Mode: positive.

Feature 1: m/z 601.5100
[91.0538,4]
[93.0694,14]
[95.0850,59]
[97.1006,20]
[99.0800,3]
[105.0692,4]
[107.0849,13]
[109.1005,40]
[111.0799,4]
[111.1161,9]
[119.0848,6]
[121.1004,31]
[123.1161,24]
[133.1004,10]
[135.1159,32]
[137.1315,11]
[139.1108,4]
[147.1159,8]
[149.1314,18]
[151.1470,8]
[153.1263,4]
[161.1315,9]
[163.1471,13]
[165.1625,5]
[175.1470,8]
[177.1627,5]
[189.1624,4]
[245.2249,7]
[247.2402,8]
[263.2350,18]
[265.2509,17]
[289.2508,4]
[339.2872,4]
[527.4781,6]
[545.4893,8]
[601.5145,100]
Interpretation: Small ions: 165.1625 C12H21+, 163.1471 C12H19+, 161.1315 C12H17+, 153.1263 C10H17O+, 151.1470 C11H19+, 149.1314 C11H17+, 147.1159 C11H15+, 139.1108 C9H15O+, 137.1315 C10H17+, 135.1159 C10H15+, 133.1004 C10H13+, 123.1161 C9H15+, 121.1004 C9H13+, 119.0848 C9H11+, 111.1161 C8H15+, 111.0799 C7H11O+, 109.1005 C8H13+, 107.0849 C8H11+, 105.0692 C8H9+, 99.0800 C6H11O+, 97.1006 C7H13+, 95.0850 C7H11+, 93.0694 C7H9+, 91.0538 C7H7+. Eluted at 67.9 min.

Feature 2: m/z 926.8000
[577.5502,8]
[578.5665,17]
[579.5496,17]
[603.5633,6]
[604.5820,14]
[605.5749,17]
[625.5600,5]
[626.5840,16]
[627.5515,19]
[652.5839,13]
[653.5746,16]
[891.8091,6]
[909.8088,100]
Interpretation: Tentative composition C59H106NO6+. The selected precursor is its M+2 isotope peak. Eluted at 67.2 min.

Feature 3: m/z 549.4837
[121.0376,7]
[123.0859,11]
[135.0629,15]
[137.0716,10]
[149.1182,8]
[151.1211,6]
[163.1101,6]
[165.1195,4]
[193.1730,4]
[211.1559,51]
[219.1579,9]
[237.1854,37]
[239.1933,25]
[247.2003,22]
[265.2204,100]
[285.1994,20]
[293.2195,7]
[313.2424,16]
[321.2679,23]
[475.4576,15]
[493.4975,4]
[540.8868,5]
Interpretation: Tentative composition C35H65O4+. This scan alone may not settle the call. Eluted at 67.5 min.

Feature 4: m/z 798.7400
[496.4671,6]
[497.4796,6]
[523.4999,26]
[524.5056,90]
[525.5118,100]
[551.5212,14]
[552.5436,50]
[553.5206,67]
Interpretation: Tentative composition C49H98NO6+. The selected precursor is its M+2 isotope peak. Eluted at 68.0 min.

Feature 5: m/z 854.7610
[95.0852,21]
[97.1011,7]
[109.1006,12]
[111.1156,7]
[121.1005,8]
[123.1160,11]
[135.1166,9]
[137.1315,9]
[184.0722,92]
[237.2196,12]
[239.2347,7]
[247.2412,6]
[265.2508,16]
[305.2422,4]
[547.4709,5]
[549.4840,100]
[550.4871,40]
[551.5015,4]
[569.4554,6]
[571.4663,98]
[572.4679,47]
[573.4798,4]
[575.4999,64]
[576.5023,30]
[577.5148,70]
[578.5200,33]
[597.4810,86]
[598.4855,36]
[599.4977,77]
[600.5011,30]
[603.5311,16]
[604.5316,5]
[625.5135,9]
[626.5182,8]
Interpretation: Small ions: 137.1315 C10H17+, 135.1166 C10H15+, 123.1160 C9H15+, 121.1005 C9H13+, 111.1156 C8H15+, 109.1006 C8H13+, 97.1011 C7H13+, 95.0852 C7H11+. Eluted at 67.8 min.

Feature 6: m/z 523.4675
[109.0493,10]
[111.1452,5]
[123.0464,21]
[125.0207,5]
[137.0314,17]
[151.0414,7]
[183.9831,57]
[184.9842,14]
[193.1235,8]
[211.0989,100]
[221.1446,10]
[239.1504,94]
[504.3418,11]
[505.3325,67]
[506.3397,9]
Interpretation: Ion formula C33H63O4+; adduct and structure open. This scan alone may not settle the call. Eluted at 67.7 min.

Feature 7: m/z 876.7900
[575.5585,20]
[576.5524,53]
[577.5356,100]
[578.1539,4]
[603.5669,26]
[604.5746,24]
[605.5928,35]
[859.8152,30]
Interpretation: Tentative composition C55H104NO6+. The selected precursor is its M+2 isotope peak. Eluted at 67.3 min.

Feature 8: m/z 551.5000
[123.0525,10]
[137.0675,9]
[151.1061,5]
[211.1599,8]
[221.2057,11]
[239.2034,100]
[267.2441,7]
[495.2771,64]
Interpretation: Ion formula C35H67O4+; adduct and structure open. This scan alone may not settle the call. Eluted at 67.9 min.

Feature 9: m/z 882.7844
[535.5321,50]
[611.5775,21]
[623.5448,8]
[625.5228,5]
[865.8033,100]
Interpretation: Tentative composition C57H104NO5+. This scan alone may not settle the call. Much of the strong signal is not assigned to this ion. Eluted at 68.1 min.

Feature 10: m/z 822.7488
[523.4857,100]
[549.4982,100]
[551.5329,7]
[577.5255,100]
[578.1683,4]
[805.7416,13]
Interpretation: Ion formula C51H100NO6+; adduct and structure open. This scan alone may not settle the call. Eluted at 67.5 min.

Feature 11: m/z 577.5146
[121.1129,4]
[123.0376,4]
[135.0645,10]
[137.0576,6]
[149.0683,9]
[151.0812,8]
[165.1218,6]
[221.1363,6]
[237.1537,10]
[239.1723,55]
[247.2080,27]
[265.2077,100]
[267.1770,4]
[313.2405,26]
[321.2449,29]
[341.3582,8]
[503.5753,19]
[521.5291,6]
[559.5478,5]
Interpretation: Tentative composition C37H69O4+. This scan alone may not settle the call. Eluted at 68.2 min.

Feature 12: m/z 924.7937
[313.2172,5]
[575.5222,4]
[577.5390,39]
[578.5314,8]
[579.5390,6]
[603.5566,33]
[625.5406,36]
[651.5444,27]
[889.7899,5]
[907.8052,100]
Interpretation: Tentative composition C59H106NO6+. Eluted at 67.2 min.

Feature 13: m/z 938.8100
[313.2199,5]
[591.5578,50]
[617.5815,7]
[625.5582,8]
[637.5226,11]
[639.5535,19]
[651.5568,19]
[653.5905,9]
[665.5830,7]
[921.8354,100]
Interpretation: Ion formula C60H108NO6+; adduct and structure open. This scan alone may not settle the call. Much of the strong signal is not assigned to this ion. Eluted at 68.2 min.

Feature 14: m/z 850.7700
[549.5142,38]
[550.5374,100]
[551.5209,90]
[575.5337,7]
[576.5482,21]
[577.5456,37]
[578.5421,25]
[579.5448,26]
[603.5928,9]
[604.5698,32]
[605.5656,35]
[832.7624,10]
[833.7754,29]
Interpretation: Tentative composition C53H102NO6+. The selected precursor is its M+2 isotope peak. Eluted at 67.4 min.

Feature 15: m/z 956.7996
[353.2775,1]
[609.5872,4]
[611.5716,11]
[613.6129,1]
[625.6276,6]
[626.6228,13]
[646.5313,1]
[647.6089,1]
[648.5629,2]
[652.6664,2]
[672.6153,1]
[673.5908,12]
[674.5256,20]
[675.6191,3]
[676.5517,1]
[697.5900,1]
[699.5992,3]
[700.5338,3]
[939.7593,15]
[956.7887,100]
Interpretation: Tentative composition C63H106NO5+. This scan alone may not settle the call. Eluted at 67.5 min.

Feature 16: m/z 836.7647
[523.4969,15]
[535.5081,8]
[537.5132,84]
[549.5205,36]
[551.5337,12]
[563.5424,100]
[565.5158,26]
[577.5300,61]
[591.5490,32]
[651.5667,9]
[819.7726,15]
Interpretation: Tentative composition C52H102NO6+. This scan alone may not settle the call. Eluted at 68.2 min.

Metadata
Organism or sample type: Homo sapiens
Mass spectrometer: LTQ Orbitrap Velos
Preparation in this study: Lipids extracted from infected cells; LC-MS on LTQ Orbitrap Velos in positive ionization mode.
Strain: 2B4
Dose: MOI 5
Treatment: icSARS-CoV delta ORF6 mutant infection
Material: cells
Method: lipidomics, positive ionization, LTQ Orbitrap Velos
Time: 0 h post-infection
Dataset: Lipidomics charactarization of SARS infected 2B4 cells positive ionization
